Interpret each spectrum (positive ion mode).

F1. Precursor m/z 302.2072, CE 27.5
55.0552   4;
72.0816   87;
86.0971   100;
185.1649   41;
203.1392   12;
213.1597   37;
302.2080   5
Tentatively Ile-Val-Ala, CCC(C)C(N)C(=O)NC(C(=O)NC(C)C(=O)O)C(C)C or a related isomer (C14H27N3O4, [M+H]+).
Candidates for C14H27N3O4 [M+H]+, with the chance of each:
- Ile-Val-Ala, CCC(C)C(N)C(=O)NC(C(=O)NC(C)C(=O)O)C(C)C: 0.24
- Val-Ile-Ala, CCC(C)C(NC(=O)C(N)C(C)C)C(=O)NC(C)C(=O)O: 0.04
- Leu-Val-Ala, CC(C)CC(N)C(=O)NC(C(=O)NC(C)C(=O)O)C(C)C: 0.03
- something else: 0.69
Assigned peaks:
- 72.0816 C4H10N+
- 86.0971 C5H12N+
- 185.1649 C10H21N2O+
- 203.1392 C9H19N2O3+ (loss of C5H9NO)
- 213.1597 C11H21N2O2+ (loss of C3H7NO2)
- 302.2080 precursor

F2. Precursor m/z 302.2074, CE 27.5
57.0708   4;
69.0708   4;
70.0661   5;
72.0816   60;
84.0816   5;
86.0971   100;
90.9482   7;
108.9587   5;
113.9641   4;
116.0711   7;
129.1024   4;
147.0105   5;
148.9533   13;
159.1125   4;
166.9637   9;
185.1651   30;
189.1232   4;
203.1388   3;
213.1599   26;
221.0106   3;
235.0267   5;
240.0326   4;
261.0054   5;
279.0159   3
Tentatively Ile-Val-Ala, CCC(C)C(N)C(=O)NC(C(=O)NC(C)C(=O)O)C(C)C or a related isomer (C14H27N3O4, [M+H]+).
Candidates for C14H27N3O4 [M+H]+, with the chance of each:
- Ile-Val-Ala, CCC(C)C(N)C(=O)NC(C(=O)NC(C)C(=O)O)C(C)C: 0.24
- Val-Ile-Ala, CCC(C)C(NC(=O)C(N)C(C)C)C(=O)NC(C)C(=O)O: 0.04
- Leu-Val-Ala, CC(C)CC(N)C(=O)NC(C(=O)NC(C)C(=O)O)C(C)C: 0.03
- something else: 0.69
Assigned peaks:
- 69.0708 C5H9+
- 70.0661 C4H8N+
- 72.0816 C4H10N+
- 84.0816 C5H10N+
- 86.0971 C5H12N+
- 116.0711 C5H10NO2+
- 185.1651 C10H21N2O+
- 213.1599 C11H21N2O2+ (loss of C3H7NO2)

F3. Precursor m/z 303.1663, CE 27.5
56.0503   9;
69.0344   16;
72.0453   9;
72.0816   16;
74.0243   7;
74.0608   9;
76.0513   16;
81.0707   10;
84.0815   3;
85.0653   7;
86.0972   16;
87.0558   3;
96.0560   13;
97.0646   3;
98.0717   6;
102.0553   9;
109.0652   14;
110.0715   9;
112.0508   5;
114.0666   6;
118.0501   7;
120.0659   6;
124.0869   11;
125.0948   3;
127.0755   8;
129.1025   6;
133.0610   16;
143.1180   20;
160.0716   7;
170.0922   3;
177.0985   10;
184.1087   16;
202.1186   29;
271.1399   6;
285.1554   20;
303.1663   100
C12H23N4O5+; most likely C12H22N4O5 as [M+H]+. No structure assigned.
Candidates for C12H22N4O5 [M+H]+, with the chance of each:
- CC(C)CC(NC(=O)CN)C(=O)NCC(=O)NCC(=O)O: 0.13
- Gly-Ile-Asn, CCC(C)C(NC(=O)CN)C(=O)NC(CC(N)=O)C(=O)O: 0.13
- Gly-Leu-Asn, CC(C)CC(NC(=O)CN)C(=O)NC(CC(N)=O)C(=O)O: 0.11
- something else: 0.63
Assigned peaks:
- 56.0503 C3H6N+
- 69.0344 C4H5O+
- 72.0453 C3H6NO+
- 72.0816 C4H10N+
- 74.0243 C2H4NO2+
- 74.0608 C3H8NO+
- 81.0707 C6H9+
- 84.0815 C5H10N+
- 85.0653 C5H9O+
- 86.0972 C5H12N+
- 87.0558 C3H7N2O+
- 96.0560 C4H6N3+
- 97.0646 C6H9O+
- 98.0717 C4H8N3+
- 102.0553 C4H8NO2+
- 109.0652 C7H9O+
- 110.0715 C5H8N3+
- 112.0508 C4H6N3O+
- 114.0666 C4H8N3O+
- 118.0501 C4H8NO3+
- 120.0659 C4H10NO3+
- 124.0869 C6H10N3+
- 127.0755 C7H11O2+
- 129.1025 C6H13N2O+
- 133.0610 C4H9N2O3+
- 143.1180 C7H15N2O+
- 160.0716 C5H10N3O3+
- 170.0922 C7H12N3O2+
- 177.0985 C5H13N4O3+
- 184.1087 C8H14N3O2+
- 202.1186 C8H16N3O3+
- 271.1399 C11H19N4O4+ (loss of CH4O)
- 285.1554 C12H21N4O4+ (loss of H2O)
- 303.1663 precursor

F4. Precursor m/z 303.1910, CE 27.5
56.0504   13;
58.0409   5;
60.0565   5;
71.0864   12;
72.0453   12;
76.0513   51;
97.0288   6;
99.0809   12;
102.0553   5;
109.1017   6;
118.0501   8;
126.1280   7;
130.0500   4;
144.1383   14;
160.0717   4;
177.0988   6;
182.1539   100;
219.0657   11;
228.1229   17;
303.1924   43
Low-mass fragments fit 144.1383 C8H18NO+, 126.1280 C8H16N+, 118.0501 C4H8NO3+, 109.1017 C8H13+, 99.0809 C6H11O+, 97.0288 C5H5O2+. No formula scored well. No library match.

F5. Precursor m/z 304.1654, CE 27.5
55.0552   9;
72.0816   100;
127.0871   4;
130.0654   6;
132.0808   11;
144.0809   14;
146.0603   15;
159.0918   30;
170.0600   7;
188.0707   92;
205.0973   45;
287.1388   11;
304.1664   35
[M+H]+ of C16H21N3O3; probably Val-trp, CC(C)C(N)C(=O)NC(Cc1c[nH]c2ccccc12)C(=O)O or a near isomer.
Candidates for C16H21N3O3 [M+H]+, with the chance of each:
- Val-trp, CC(C)C(N)C(=O)NC(Cc1c[nH]c2ccccc12)C(=O)O: 0.87
- something else: 0.13
Assigned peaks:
- 55.0552 C4H7+
- 72.0816 C4H10N+
- 130.0654 C9H8N+
- 132.0808 C9H10N+
- 144.0809 C10H10N+
- 146.0603 C9H8NO+
- 159.0918 C10H11N2+
- 170.0600 C11H8NO+
- 188.0707 C11H10NO2+
- 205.0973 C11H13N2O2+ (loss of C5H9NO)
- 287.1388 C16H19N2O3+ (loss of NH3)
- 304.1664 precursor

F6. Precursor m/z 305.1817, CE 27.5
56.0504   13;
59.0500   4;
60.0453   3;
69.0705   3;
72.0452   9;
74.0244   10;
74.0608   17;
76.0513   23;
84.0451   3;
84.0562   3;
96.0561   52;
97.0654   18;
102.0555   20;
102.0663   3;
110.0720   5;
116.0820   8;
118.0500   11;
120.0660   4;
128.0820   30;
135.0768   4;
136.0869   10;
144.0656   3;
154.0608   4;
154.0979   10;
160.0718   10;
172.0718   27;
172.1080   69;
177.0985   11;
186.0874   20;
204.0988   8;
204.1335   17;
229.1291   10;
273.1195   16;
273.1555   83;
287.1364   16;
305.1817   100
C12H25N4O5+; most likely C12H24N4O5 as [M+H]+. No structure assigned. Class: Carboxylic acids and derivatives.
Assigned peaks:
- 56.0504 C3H6N+
- 59.0500 C3H7O+
- 72.0452 C3H6NO+
- 74.0244 C2H4NO2+
- 74.0608 C3H8NO+
- 96.0561 C4H6N3+
- 97.0654 C6H9O+
- 102.0555 C4H8NO2+
- 110.0720 C5H8N3+
- 116.0820 C4H10N3O+
- 118.0500 C4H8NO3+
- 120.0660 C4H10NO3+
- 128.0820 C5H10N3O+
- 135.0768 C4H11N2O3+
- 136.0869 C7H10N3+
- 154.0608 C6H8N3O2+
- 154.0979 C7H12N3O+
- 160.0718 C5H10N3O3+
- 172.0718 C6H10N3O3+
- 172.1080 C7H14N3O2+
- 177.0985 C5H13N4O3+
- 186.0874 C7H12N3O3+
- 204.0988 C7H14N3O4+
- 229.1291 C9H17N4O3+ (loss of C3H8O2)
- 273.1555 C11H21N4O4+ (loss of CH4O)
- 305.1817 precursor

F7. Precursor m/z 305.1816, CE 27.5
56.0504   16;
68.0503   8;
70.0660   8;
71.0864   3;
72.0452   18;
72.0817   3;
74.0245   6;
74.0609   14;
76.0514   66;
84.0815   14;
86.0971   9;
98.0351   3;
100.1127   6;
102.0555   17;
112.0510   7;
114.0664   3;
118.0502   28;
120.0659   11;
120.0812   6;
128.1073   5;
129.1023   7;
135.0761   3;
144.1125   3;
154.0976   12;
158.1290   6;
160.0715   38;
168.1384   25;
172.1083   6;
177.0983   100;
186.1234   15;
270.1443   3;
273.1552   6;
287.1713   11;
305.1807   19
Tentative composition C12H25N4O5+.
Candidates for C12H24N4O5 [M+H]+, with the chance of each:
- Gly-Lys-Thr, CC(O)C(NC(=O)C(CCCCN)NC(=O)CN)C(=O)O: 0.06
- glycylthreonyllysine, CC(O)C(NC(=O)CN)C(=O)NC(CCCCN)C(=O)O: 0.05
- threonylglycyllysine, CC(O)C(N)C(=O)NCC(=O)NC(CCCCN)C(=O)O: 0.04
- Thr-Lys-Gly, CC(O)C(N)C(=O)NC(CCCCN)C(=O)NCC(=O)O: 0.03
- something else: 0.82
Assigned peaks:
- 56.0504 C3H6N+
- 68.0503 C4H6N+
- 70.0660 C4H8N+
- 72.0452 C3H6NO+
- 74.0245 C2H4NO2+
- 74.0609 C3H8NO+
- 84.0815 C5H10N+
- 86.0971 C5H12N+
- 100.1127 C6H14N+
- 102.0555 C4H8NO2+
- 112.0510 C4H6N3O+
- 118.0502 C4H8NO3+
- 120.0659 C4H10NO3+
- 120.0812 C8H10N+
- 128.1073 C7H14NO+
- 129.1023 C6H13N2O+
- 154.0976 C7H12N3O+
- 158.1290 C7H16N3O+
- 160.0715 C5H10N3O3+
- 168.1384 C10H18NO+
- 172.1083 C7H14N3O2+
- 177.0983 C5H13N4O3+
- 186.1234 C8H16N3O2+
- 273.1552 C11H21N4O4+ (loss of CH4O)
- 287.1713 C12H23N4O4+ (loss of H2O)
- 305.1807 precursor

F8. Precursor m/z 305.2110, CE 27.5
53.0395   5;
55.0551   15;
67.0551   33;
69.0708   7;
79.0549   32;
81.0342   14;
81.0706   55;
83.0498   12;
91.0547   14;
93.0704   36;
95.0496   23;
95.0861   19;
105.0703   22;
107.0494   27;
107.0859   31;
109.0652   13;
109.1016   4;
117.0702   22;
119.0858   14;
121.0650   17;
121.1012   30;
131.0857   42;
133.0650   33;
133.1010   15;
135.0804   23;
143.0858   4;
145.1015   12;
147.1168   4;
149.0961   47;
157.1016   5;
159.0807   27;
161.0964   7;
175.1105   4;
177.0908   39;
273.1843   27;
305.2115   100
Tentative composition C19H29O3+.
Assigned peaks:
- 53.0395 C4H5+
- 55.0551 C4H7+
- 67.0551 C5H7+
- 69.0708 C5H9+
- 79.0549 C6H7+
- 81.0342 C5H5O+
- 81.0706 C6H9+
- 83.0498 C5H7O+
- 91.0547 C7H7+
- 93.0704 C7H9+
- 95.0496 C6H7O+
- 95.0861 C7H11+
- 105.0703 C8H9+
- 107.0494 C7H7O+
- 107.0859 C8H11+
- 109.0652 C7H9O+
- 109.1016 C8H13+
- 117.0702 C9H9+
- 119.0858 C9H11+
- 121.0650 C8H9O+
- 121.1012 C9H13+
- 131.0857 C10H11+
- 133.0650 C9H9O+
- 133.1010 C10H13+
- 135.0804 C9H11O+
- 143.0858 C11H11+
- 145.1015 C11H13+
- 147.1168 C11H15+
- 149.0961 C10H13O+
- 157.1016 C12H13+
- 159.0807 C11H11O+
- 161.0964 C11H13O+
- 177.0908 C11H13O2+
- 305.2115 precursor

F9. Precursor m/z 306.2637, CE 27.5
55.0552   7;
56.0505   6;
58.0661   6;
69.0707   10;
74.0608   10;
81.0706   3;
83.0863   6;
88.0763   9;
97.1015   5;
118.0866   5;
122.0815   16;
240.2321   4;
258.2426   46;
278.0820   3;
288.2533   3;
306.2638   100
C16H36NO4+; most likely C16H35NO4 as [M+H]+. No structure assigned.
Candidates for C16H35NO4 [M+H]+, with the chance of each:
- [O-][N+](CCO)(CCO)CCCCCCCCCCCCO (in silico): 0.10
- 2-hydroxy-N,N-bis(2-hydroxyethyl)dodecan-1-amine oxide, CCCCCCCCCCC(O)C[N+]([O-])(CCO)CCO: 0.09
- something else: 0.81
Assigned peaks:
- 55.0552 C4H7+
- 56.0505 C3H6N+
- 58.0661 C3H8N+
- 69.0707 C5H9+
- 74.0608 C3H8NO+
- 81.0706 C6H9+
- 83.0863 C6H11+
- 88.0763 C4H10NO+
- 97.1015 C7H13+
- 118.0866 C5H12NO2+
- 122.0815 C4H12NO3+
- 240.2321 C15H30NO+ (loss of CH6O3)
- 258.2426 C15H32NO2+ (loss of CH4O2)
- 288.2533 C16H34NO3+ (loss of H2O)
- 306.2638 precursor

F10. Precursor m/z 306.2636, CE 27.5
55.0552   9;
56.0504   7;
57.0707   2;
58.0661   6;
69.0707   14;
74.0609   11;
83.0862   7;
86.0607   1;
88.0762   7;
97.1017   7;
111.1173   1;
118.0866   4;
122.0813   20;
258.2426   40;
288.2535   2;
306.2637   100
Tentative composition C16H36NO4+.
Candidates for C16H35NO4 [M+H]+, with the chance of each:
- 2-hydroxy-N,N-bis(2-hydroxyethyl)dodecan-1-amine oxide, CCCCCCCCCCC(O)C[N+]([O-])(CCO)CCO: 0.16
- [O-][N+](CCO)(CCO)CCCCCCCCCCCCO (in silico): 0.12
- something else: 0.72
Assigned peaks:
- 55.0552 C4H7+
- 56.0504 C3H6N+
- 57.0707 C4H9+
- 58.0661 C3H8N+
- 69.0707 C5H9+
- 74.0609 C3H8NO+
- 83.0862 C6H11+
- 88.0762 C4H10NO+
- 97.1017 C7H13+
- 118.0866 C5H12NO2+
- 122.0813 C4H12NO3+
- 258.2426 C15H32NO2+ (loss of CH4O2)
- 288.2535 C16H34NO3+ (loss of H2O)
- 306.2637 precursor

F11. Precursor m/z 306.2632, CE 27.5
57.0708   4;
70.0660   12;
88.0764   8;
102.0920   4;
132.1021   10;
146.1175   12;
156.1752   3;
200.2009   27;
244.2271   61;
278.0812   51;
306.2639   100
[M+H]+ of C16H35NO4; best candidate, uncertain: 2-[2-[2-(2-hydroxyethoxy)ethyl-octylamino]ethoxy]ethanol, CCCCCCCCN(CCOCCO)CCOCCO.
Candidates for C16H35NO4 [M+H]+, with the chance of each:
- 2-[2-[2-(2-hydroxyethoxy)ethyl-octylamino]ethoxy]ethanol, CCCCCCCCN(CCOCCO)CCOCCO: 0.56
- something else: 0.44
Assigned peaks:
- 57.0708 C4H9+
- 70.0660 C4H8N+
- 88.0764 C4H10NO+
- 102.0920 C5H12NO+
- 132.1021 C6H14NO2+
- 146.1175 C7H16NO2+
- 156.1752 C10H22N+
- 200.2009 C12H26NO+
- 244.2271 C14H30NO2+ (loss of C2H6O2)
- 306.2639 precursor

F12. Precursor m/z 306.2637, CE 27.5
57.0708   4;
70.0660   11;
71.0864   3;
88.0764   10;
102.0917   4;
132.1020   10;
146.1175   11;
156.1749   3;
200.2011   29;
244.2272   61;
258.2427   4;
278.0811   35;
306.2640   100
[M+H]+ of C16H35NO4; best candidate, uncertain: 2-[2-[2-(2-hydroxyethoxy)ethyl-octylamino]ethoxy]ethanol, CCCCCCCCN(CCOCCO)CCOCCO.
Candidates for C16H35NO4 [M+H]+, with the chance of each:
- 2-[2-[2-(2-hydroxyethoxy)ethyl-octylamino]ethoxy]ethanol, CCCCCCCCN(CCOCCO)CCOCCO: 0.57
- something else: 0.43
Assigned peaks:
- 57.0708 C4H9+
- 70.0660 C4H8N+
- 71.0864 C5H11+
- 88.0764 C4H10NO+
- 102.0917 C5H12NO+
- 132.1020 C6H14NO2+
- 146.1175 C7H16NO2+
- 156.1749 C10H22N+
- 200.2011 C12H26NO+
- 244.2272 C14H30NO2+ (loss of C2H6O2)
- 258.2427 C15H32NO2+ (loss of CH4O2)
- 306.2640 precursor

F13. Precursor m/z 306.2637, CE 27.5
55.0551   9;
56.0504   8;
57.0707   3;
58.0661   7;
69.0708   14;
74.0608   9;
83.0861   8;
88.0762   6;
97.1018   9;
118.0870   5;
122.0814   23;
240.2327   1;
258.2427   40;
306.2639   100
Tentative composition C16H36NO4+.
Candidates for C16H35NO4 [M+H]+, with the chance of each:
- 2-hydroxy-N,N-bis(2-hydroxyethyl)dodecan-1-amine oxide, CCCCCCCCCCC(O)C[N+]([O-])(CCO)CCO: 0.16
- [O-][N+](CCO)(CCO)CCCCCCCCCCCCO (in silico): 0.12
- something else: 0.72
Assigned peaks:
- 55.0551 C4H7+
- 56.0504 C3H6N+
- 57.0707 C4H9+
- 58.0661 C3H8N+
- 69.0708 C5H9+
- 74.0608 C3H8NO+
- 83.0861 C6H11+
- 88.0762 C4H10NO+
- 97.1018 C7H13+
- 118.0870 C5H12NO2+
- 122.0814 C4H12NO3+
- 258.2427 C15H32NO2+ (loss of CH4O2)
- 306.2639 precursor

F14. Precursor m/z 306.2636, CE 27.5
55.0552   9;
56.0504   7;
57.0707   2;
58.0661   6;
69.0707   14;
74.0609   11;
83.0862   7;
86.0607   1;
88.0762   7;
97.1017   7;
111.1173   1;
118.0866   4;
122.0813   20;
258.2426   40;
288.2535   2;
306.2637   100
Tentative composition C16H36NO4+.
Candidates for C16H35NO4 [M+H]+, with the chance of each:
- 2-hydroxy-N,N-bis(2-hydroxyethyl)dodecan-1-amine oxide, CCCCCCCCCCC(O)C[N+]([O-])(CCO)CCO: 0.16
- [O-][N+](CCO)(CCO)CCCCCCCCCCCCO (in silico): 0.12
- something else: 0.72
Assigned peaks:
- 55.0552 C4H7+
- 56.0504 C3H6N+
- 57.0707 C4H9+
- 58.0661 C3H8N+
- 69.0707 C5H9+
- 74.0609 C3H8NO+
- 83.0862 C6H11+
- 88.0762 C4H10NO+
- 97.1017 C7H13+
- 118.0866 C5H12NO2+
- 122.0813 C4H12NO3+
- 258.2426 C15H32NO2+ (loss of CH4O2)
- 288.2535 C16H34NO3+ (loss of H2O)
- 306.2637 precursor

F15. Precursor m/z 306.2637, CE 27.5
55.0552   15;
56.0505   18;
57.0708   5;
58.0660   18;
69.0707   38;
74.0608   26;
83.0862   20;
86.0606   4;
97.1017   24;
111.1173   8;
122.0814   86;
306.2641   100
Tentative composition C16H36NO4+.
Candidates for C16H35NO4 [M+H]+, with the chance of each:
- 2-hydroxy-N,N-bis(2-hydroxyethyl)dodecan-1-amine oxide, CCCCCCCCCCC(O)C[N+]([O-])(CCO)CCO: 0.16
- [O-][N+](CCO)(CCO)CCCCCCCCCCCCO (in silico): 0.12
- something else: 0.72
Assigned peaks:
- 55.0552 C4H7+
- 56.0505 C3H6N+
- 57.0708 C4H9+
- 58.0660 C3H8N+
- 69.0707 C5H9+
- 74.0608 C3H8NO+
- 83.0862 C6H11+
- 86.0606 C4H8NO+
- 97.1017 C7H13+
- 111.1173 C8H15+
- 122.0814 C4H12NO3+
- 306.2641 precursor

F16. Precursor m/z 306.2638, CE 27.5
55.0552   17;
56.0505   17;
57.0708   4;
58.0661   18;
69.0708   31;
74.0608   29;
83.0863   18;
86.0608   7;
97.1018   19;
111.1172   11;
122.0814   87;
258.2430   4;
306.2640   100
Tentative composition C16H36NO4+.
Candidates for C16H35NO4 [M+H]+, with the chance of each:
- 2-hydroxy-N,N-bis(2-hydroxyethyl)dodecan-1-amine oxide, CCCCCCCCCCC(O)C[N+]([O-])(CCO)CCO: 0.16
- [O-][N+](CCO)(CCO)CCCCCCCCCCCCO (in silico): 0.12
- something else: 0.72
Assigned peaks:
- 55.0552 C4H7+
- 56.0505 C3H6N+
- 57.0708 C4H9+
- 58.0661 C3H8N+
- 69.0708 C5H9+
- 74.0608 C3H8NO+
- 83.0863 C6H11+
- 86.0608 C4H8NO+
- 97.1018 C7H13+
- 111.1172 C8H15+
- 122.0814 C4H12NO3+
- 258.2430 C15H32NO2+ (loss of CH4O2)
- 306.2640 precursor

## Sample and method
Species named by the depositors: Astragalus membranaceus
MS platform: Q Exactive
Title: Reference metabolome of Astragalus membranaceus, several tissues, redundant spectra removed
